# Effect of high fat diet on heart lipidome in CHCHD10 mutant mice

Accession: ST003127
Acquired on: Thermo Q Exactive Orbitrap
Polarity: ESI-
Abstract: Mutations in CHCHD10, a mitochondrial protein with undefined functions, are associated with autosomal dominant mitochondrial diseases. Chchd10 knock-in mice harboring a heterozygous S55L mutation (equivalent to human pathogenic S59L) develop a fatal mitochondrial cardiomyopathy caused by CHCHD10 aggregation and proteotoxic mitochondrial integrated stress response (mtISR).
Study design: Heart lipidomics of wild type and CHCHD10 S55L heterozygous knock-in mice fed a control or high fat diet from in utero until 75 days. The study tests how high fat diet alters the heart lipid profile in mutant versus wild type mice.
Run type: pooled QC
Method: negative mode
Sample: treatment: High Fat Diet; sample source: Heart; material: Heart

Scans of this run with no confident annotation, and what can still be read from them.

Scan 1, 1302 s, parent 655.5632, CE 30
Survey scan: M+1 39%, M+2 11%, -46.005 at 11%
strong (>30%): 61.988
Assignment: Best ion formula, uncertain: C38H75N2O6-. This ion alone may not settle the call. Confidence 0.87.

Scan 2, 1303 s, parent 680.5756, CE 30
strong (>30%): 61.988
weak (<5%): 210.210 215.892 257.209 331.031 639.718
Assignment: Not annotated.

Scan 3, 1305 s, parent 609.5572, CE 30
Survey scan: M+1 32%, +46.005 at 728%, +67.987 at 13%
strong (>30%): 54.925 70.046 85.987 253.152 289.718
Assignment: Best ion formula, uncertain: C37H73N2O4-. This scan alone may not settle the call. Much of the strong signal is not assigned to this ion.

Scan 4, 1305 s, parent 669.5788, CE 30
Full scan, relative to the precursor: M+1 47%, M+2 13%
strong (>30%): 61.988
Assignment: Best ion formula, uncertain: C39H77N2O6-. This ion alone may not settle the call. Confidence 0.67.

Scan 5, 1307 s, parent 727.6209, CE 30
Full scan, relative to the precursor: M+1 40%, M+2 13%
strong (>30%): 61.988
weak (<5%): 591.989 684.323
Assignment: Formula candidates: C42H83N2O7- (score 0.39, explains 50%).

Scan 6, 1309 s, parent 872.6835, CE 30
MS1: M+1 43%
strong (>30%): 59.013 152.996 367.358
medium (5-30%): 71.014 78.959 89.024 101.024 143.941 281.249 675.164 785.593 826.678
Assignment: Best ion formula, uncertain: C49H94NO11-. Confidence 0.67.
Fragment ions: 59.013 C2H3O2-; 71.014 C3H3O2-; 89.024 C3H5O3-; 101.024 C4H5O3-; 281.249 C18H33O2-; 367.358 C24H47O2-; 826.678 C48H92NO9- (loss of CH2O2)

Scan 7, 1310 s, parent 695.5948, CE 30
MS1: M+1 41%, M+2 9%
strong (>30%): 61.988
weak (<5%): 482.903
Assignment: Formula candidates: C41H79N2O6- (score 0.35, explains 38%).

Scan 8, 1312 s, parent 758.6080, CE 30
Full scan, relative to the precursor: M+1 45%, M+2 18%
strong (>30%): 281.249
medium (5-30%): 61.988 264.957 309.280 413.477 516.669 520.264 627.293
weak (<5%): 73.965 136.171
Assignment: Formula candidates: C43H85NO7P- (score 0.74, explains 52%); C50H80NO4- (score 0.11, explains 52%). Top candidate: [M+CH3COO]- of C41H82NO5P. If C43H85NO7P-: fragment formulas: 309.280 C20H37O2-, 281.249 C18H33O2-.
